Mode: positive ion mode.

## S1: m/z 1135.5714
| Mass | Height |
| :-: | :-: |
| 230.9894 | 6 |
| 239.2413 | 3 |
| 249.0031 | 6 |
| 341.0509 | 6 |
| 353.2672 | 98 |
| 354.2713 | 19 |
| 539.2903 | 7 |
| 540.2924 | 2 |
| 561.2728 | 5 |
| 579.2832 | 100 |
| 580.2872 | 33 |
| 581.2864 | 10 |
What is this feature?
Best ion formula, uncertain: C50H96NaO22S2+. Much of the strong signal is not assigned to this ion. Observed at 6.8 min.

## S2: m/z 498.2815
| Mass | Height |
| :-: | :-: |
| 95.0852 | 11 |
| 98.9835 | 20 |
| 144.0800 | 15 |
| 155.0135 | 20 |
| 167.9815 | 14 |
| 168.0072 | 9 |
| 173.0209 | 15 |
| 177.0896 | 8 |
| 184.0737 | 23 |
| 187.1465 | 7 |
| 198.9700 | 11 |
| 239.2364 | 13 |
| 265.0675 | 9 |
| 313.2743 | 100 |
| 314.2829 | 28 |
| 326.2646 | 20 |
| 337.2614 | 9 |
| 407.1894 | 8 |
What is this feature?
Tentatively the lipid LPS 16:0 (C22H44NO9P, [M+H]+). Estimated probability 0.63. Observed at 6.7 min.
Peak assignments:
- m/z 95.0852 C7H11+
- m/z 98.9835 H4O4P+
- m/z 173.0209 C3H10O6P+
- m/z 184.0737 C5H15NO4P+
- m/z 239.2364 C16H31O+
- m/z 265.0675 C6H18O9P+
- m/z 313.2743 C19H37O3+

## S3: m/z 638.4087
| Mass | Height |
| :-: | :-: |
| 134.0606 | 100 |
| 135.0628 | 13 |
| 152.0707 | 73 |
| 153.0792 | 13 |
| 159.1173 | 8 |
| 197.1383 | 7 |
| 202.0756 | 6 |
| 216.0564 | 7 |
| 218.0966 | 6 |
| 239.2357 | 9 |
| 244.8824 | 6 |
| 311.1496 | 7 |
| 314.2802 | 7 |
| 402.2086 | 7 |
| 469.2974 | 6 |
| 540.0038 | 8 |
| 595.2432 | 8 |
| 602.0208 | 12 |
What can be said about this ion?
Best ion formula, uncertain: C38H56NO7+. This scan alone may not settle the call. Estimated probability 0.79. Observed at 6.6 min.
Structure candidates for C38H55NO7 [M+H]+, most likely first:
- 0.05 CNc1ccccc1C(=O)OC1CC2(C)C(O)CC3(C)C4(C)CCC5C(C)(CO)C(O)CCC5(C)C4CC4OC43C2CC1(C)C=O
- 0.05 CNc1ccccc1C(=O)OC1CC2(C)C(O)CC3(C)C(C(=O)CC4C5(C)CCC(O)C(C)(CO)C5CCC43C)C2CC1(C)C=O
- 0.90 not listed
Peak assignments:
- m/z 134.0606 C8H8NO+
- m/z 152.0707 C8H10NO2+
- m/z 153.0792 C8H11NO2+•
- m/z 159.1173 C12H15+
- m/z 218.0966 C16H12N+
- m/z 311.1496 C16H23O6+
- m/z 469.2974 C29H41O5+

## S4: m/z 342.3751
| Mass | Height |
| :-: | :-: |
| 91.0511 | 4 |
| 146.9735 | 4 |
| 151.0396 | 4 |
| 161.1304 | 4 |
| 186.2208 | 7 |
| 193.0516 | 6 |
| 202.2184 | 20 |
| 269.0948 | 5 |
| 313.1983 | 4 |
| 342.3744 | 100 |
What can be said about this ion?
The ion is C22H48NO+. This scan alone may not settle the call. Observed at 6.0 min.

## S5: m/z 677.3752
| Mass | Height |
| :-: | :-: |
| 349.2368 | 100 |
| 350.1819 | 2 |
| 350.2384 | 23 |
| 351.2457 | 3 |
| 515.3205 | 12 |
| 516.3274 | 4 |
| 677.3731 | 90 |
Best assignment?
Best ion formula, uncertain: C31H58NaO14+. Observed at 6.6 min.
Peak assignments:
- m/z 515.3205 C25H48NaO9+
- m/z 677.3731 precursor

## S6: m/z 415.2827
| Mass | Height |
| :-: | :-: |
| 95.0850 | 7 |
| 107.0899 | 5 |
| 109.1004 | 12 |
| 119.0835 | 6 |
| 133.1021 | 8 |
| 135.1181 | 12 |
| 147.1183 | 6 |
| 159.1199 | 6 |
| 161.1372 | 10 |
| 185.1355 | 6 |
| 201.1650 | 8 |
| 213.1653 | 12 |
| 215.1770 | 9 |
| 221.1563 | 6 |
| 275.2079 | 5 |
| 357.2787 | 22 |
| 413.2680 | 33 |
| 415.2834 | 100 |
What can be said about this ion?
The ion is C24H40NaO4+. Observed at 6.1 min.

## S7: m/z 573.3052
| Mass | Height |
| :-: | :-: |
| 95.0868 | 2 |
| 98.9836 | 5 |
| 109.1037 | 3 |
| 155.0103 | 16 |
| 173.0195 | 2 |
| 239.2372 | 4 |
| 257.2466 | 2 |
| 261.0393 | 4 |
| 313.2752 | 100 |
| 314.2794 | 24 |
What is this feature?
Likely the lipid LPI 16:0 (C25H49O12P, [M+H]+). Estimated probability 0.90. Observed at 6.4 min.
Peak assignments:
- m/z 98.9836 H4O4P+
- m/z 155.0103 C3H8O5P+
- m/z 239.2372 C16H31O+
- m/z 313.2752 C19H37O3+

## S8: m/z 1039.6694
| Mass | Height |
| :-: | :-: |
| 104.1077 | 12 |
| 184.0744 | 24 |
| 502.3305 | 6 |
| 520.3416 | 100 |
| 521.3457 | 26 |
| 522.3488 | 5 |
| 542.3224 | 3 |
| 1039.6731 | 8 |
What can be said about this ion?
Best ion formula, uncertain: C52H101N2O14P2+. This scan alone may not settle the call. Much of the strong signal is not assigned to this ion. Observed at 6.6 min.

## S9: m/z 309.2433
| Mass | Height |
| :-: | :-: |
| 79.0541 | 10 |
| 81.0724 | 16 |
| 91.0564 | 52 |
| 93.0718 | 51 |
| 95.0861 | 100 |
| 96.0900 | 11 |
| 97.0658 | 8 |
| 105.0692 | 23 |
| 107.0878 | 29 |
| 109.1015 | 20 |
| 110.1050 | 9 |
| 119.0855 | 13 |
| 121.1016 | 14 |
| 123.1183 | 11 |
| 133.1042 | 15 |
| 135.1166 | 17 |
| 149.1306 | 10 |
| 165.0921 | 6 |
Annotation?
The ion is C19H33O3+. This scan alone may not settle the call. Estimated probability 0.98. Observed at 7.0 min.
Peak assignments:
- m/z 79.0541 C6H7+
- m/z 95.0861 C7H11+
- m/z 97.0658 C6H9O+
- m/z 105.0692 C8H9+
- m/z 109.1015 C8H13+
- m/z 119.0855 C9H11+
- m/z 121.1016 C9H13+
- m/z 135.1166 C10H15+
- m/z 165.0921 C10H13O2+

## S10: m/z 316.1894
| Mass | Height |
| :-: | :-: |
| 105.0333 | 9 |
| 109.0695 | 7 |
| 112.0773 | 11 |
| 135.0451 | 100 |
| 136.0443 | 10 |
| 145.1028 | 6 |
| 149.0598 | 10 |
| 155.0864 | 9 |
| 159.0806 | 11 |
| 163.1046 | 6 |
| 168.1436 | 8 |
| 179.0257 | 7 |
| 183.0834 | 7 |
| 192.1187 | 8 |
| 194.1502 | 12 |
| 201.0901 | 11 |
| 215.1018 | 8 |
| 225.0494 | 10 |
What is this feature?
Best ion formula, uncertain: C19H26NO3+. This scan alone may not settle the call. Estimated probability 0.86. Observed at 6.4 min.
Peak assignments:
- m/z 105.0333 C7H5O+
- m/z 135.0451 C8H7O2+
- m/z 149.0598 C9H9O2+
- m/z 155.0864 C12H11+
- m/z 159.0806 C11H11O+

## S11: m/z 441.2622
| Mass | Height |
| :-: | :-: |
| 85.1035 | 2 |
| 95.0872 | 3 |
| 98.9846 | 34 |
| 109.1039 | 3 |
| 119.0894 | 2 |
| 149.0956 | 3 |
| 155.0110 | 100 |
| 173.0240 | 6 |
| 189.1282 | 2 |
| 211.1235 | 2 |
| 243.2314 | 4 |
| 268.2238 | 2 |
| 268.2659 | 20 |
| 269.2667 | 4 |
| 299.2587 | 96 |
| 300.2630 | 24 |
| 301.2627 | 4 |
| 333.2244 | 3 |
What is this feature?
Best ion formula, uncertain: C20H42O8P+. This scan alone may not settle the call. Estimated probability 0.78. Observed at 6.2 min.
Structure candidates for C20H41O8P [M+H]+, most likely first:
- 0.14 CCCCCCCCCCCCCC(=O)OCC(O)COP(=O)(O)OCC(C)O
- 0.08 CCCCCCCCCCCCCCCC(=O)OC(COCO)COP(=O)(O)O
- 0.08 [(2R)-2-hydroperoxy-3-phosphonooxypropyl] heptadecanoate, CCCCCCCCCCCCCCCCC(=O)OCC(COP(=O)(O)O)OO
- 0.70 not listed
Peak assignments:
- m/z 98.9846 H4O4P+
- m/z 155.0110 C3H8O5P+
- m/z 299.2587 C18H35O3+

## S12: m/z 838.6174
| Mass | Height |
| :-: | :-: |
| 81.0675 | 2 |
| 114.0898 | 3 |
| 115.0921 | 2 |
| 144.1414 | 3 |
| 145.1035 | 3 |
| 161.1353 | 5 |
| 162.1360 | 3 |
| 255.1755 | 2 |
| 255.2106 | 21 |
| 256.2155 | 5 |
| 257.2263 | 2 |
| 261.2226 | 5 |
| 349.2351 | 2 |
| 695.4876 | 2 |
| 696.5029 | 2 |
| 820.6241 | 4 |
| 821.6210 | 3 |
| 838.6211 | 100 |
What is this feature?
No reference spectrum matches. No confident formula. Observed at 6.9 min.

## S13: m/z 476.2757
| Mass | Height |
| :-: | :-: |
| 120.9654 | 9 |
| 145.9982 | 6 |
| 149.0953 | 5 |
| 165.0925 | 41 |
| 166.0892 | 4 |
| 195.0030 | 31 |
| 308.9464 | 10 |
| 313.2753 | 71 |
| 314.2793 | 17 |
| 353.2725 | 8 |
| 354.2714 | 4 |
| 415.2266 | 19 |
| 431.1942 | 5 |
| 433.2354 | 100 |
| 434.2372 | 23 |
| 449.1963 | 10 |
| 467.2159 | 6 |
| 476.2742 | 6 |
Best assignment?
Tentatively the lipid LPE 16:0 (C21H44NO7P, [M+Na]+). Estimated probability 0.56. Observed at 7.0 min.
Peak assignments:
- m/z 145.9982 C2H6NNaO3P+
- m/z 195.0030 C3H9NaO6P+
- m/z 313.2753 C19H37O3+
- m/z 433.2354 C19H39NaO7P+ loss of C2H5N
- m/z 476.2742 precursor

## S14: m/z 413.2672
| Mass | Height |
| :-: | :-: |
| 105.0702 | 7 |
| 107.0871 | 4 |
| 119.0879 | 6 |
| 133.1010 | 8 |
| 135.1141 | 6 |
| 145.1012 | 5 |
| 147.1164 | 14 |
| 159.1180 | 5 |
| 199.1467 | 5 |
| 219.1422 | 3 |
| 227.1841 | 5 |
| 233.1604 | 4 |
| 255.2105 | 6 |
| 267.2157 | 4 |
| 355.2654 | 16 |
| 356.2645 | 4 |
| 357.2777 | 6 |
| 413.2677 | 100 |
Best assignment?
Ion C24H38NaO4+, likely [M+Na]+ of C24H38O4; structure open. Estimated probability 0.79. Observed at 6.1 min.
Structure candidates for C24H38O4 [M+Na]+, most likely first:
- 0.11 3a,7k-chenodeoxy-cholic-acid, CC(CCC(=O)O)C1CCC2C3C(=O)CC4CC(O)CCC4(C)C3CCC12C
- 0.06 Apocholic acid, CC(CCC(=O)O)C1CCC2=C3CCC4CC(O)CCC4(C)C3CC(O)C21C
- 0.06 12-Ketolithocholic acid, CC(CCC(=O)O)C1CCC2C3CCC4CC(O)CCC4(C)C3CC(=O)C12C
- 0.05 7alpha-hydroxy-3-oxo-5beta-cholan-24-oate, CC(CCC(=O)O)C1CCC2C3C(O)CC4CC(=O)CCC4(C)C3CCC12C
- 0.72 not listed
Peak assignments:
- m/z 105.0702 C8H9+
- m/z 133.1010 C10H13+
- m/z 145.1012 C11H13+
- m/z 147.1164 C11H15+
- m/z 159.1180 C12H15+
- m/z 255.2105 C19H27+
- m/z 355.2654 C24H35O2+ loss of H3NaO2
- m/z 413.2677 precursor

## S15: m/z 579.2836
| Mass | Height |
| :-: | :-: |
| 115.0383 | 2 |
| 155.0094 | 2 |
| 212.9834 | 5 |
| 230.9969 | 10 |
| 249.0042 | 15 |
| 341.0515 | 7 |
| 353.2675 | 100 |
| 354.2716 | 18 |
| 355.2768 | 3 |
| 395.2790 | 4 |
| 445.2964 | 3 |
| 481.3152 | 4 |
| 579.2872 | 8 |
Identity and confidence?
Tentatively the lipid SQMG 16:0 (C25H48O11S, [M+Na]+). Estimated probability 0.59. Observed at 6.8 min.
Peak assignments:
- m/z 230.9969 C8H7O6S+
- m/z 341.0515 C9H18NaO10S+
- m/z 579.2872 precursor

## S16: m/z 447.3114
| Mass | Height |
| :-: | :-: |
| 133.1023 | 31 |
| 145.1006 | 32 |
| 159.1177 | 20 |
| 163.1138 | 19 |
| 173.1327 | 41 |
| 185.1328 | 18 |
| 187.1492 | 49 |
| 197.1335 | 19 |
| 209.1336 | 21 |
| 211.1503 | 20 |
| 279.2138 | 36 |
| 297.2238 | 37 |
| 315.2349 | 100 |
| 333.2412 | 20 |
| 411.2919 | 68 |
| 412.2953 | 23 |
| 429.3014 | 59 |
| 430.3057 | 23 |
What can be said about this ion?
Ion C27H43O5+, likely [M+H]+ of C27H42O5; structure open. Estimated probability 0.91. Observed at 6.1 min.
Structure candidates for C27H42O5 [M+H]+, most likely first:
- 0.25 CC1CCC2(OC1)OC1CC3C4CCC5CC(O)C(O)CC5(C)C4CC(=O)C3(C)C1C2C
- 0.12 CC1CCC2(OC1)OC1CC3C4CCC5CC(O)CCC5(C)C4CC(=O)C3(C)C1(O)C2C
- 0.04 CC1CCC2(OC1)OC1(O)CC3C4CCC5CC(O)CCC5(C)C4CC(=O)C3(C)C1C2C
- 0.59 not listed
Peak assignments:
- m/z 133.1023 C10H13+
- m/z 145.1006 C11H13+
- m/z 159.1177 C12H15+
- m/z 173.1327 C13H17+
- m/z 185.1328 C14H17+
- m/z 187.1492 C14H19+
- m/z 197.1335 C15H17+
- m/z 209.1336 C16H17+
- m/z 333.2412 C21H33O3+
- m/z 411.2919 C27H39O3+ loss of 2 H2O
- m/z 429.3014 C27H41O4+ loss of H2O

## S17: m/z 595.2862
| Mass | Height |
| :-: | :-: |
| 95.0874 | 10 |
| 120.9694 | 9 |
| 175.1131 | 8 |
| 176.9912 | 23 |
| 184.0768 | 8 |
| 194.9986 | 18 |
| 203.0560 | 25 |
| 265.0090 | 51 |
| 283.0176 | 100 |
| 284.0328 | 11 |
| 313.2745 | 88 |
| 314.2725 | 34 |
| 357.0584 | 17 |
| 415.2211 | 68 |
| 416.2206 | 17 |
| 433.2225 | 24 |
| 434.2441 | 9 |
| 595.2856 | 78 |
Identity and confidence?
The ion is C25H49NaO12P+. Estimated probability 0.99. Observed at 6.4 min.
Peak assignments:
- m/z 120.9694 C2H2O4P+
- m/z 175.1131 C12H15O+
- m/z 203.0560 C8H11O6+
- m/z 265.0090 C6H11NaO8P+
- m/z 313.2745 C19H37O3+
- m/z 415.2211 C19H37NaO6P+
- m/z 595.2856 precursor

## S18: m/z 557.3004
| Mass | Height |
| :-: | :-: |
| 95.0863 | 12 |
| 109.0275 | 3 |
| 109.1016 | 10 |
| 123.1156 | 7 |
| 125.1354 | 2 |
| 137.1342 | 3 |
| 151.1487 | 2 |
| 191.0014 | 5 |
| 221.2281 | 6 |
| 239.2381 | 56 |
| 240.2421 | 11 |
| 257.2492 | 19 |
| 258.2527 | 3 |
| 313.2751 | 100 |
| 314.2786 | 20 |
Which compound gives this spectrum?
Tentatively the lipid SQMG 16:0 (C25H48O11S, [M+H]+). Estimated probability 0.66. Observed at 6.8 min.
Peak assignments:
- m/z 95.0863 C7H11+
- m/z 109.1016 C8H13+
- m/z 191.0014 C6H7O5S+
- m/z 221.2281 C16H29+
- m/z 239.2381 C16H31O+
- m/z 257.2492 C16H33O2+
- m/z 313.2751 C19H37O3+

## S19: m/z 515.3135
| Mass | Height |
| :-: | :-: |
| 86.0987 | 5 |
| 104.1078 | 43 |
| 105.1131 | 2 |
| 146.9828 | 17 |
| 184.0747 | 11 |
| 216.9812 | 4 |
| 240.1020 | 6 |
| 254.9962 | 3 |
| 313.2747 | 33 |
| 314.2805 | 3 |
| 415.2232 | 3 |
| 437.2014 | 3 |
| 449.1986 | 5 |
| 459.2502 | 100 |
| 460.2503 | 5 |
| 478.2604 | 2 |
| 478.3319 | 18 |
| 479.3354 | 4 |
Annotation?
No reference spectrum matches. No confident formula. Losses from the precursor: C4H8 to 459.2502. Fragments with one fitting formula: 104.1078 C5H14NO+. Observed at 7.1 min.

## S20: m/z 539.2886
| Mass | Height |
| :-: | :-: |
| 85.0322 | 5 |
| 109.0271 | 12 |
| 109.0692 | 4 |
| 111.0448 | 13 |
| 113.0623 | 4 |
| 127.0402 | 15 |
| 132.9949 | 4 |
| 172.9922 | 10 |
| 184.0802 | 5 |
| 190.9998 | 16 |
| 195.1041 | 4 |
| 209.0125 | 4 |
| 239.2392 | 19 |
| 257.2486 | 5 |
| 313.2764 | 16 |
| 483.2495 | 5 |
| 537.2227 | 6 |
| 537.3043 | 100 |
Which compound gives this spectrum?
The ion is C25H47O10S+. This ion alone may not settle the call. Observed at 6.8 min.

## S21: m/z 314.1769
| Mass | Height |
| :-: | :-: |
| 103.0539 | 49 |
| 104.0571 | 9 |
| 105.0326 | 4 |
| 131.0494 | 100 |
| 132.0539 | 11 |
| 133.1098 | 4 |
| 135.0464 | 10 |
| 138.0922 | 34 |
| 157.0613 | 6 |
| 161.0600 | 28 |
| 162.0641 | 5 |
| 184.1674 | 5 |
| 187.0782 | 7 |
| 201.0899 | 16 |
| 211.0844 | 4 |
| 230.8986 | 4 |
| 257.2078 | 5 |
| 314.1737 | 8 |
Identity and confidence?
Best ion formula, uncertain: C19H24NO3+. This scan alone may not settle the call. Estimated probability 0.71. Observed at 6.0 min.
Peak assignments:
- m/z 103.0539 C8H7+
- m/z 131.0494 C9H7O+
- m/z 138.0922 C8H12NO+
- m/z 161.0600 C10H9O2+
- m/z 314.1737 precursor

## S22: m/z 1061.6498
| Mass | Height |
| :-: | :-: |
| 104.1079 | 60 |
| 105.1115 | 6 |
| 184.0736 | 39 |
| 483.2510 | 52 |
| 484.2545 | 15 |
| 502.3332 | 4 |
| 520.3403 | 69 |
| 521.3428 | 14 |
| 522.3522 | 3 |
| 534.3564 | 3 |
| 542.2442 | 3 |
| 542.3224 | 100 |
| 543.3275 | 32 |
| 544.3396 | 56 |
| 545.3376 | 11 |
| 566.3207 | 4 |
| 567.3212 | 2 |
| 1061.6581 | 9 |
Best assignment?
Best ion formula, uncertain: C52H100N2NaO14P2+. Much of the strong signal is not assigned to this ion. Observed at 6.6 min.

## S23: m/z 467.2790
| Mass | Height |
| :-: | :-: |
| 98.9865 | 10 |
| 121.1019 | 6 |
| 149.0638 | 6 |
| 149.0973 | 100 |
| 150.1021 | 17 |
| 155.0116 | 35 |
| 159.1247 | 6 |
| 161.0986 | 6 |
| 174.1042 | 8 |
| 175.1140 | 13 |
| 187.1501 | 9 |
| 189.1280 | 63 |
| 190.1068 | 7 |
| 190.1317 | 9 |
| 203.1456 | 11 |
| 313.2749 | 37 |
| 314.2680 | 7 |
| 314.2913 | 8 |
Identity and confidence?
Best ion formula, uncertain: C22H44O8P+. This ion alone may not settle the call. Estimated probability 0.82. Observed at 7.1 min.
Peak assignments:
- m/z 121.1019 C9H13+
- m/z 149.0973 C10H13O+
- m/z 155.0116 C3H8O5P+
- m/z 189.1280 C13H17O+
- m/z 313.2749 C19H37O3+

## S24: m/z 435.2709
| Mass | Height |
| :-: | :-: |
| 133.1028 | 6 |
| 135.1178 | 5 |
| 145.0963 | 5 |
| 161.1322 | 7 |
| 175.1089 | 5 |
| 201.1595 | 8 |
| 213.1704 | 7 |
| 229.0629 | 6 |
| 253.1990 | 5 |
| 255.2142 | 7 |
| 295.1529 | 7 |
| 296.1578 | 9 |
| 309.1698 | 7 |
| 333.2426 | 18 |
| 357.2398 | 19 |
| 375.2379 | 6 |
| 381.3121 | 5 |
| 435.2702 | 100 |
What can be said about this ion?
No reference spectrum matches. No confident formula. Fragments with one fitting formula: 161.1322 C12H17+, 135.1178 C10H15+. Observed at 6.0 min.

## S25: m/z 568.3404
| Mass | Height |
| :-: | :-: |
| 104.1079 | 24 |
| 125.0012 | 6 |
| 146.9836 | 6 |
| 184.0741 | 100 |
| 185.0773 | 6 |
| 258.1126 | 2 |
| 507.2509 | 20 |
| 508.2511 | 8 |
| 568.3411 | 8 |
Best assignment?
Tentatively the lipid LPC 22:6 (C30H50NO7P, [M+H]+). Estimated probability 0.63. Observed at 6.7 min.
Peak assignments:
- m/z 104.1079 C5H14NO+
- m/z 146.9836 C4H4O4P+
- m/z 184.0741 C5H15NO4P+

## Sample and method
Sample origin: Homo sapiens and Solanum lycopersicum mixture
MS platform: maXis
Sample: extract: 70/30 methanol/water, SPE Oasis HLB; serum percent: 25; material: mixture of human serum (NIST SRM 1950), human fecal extracts and tomato seedling extract
Study: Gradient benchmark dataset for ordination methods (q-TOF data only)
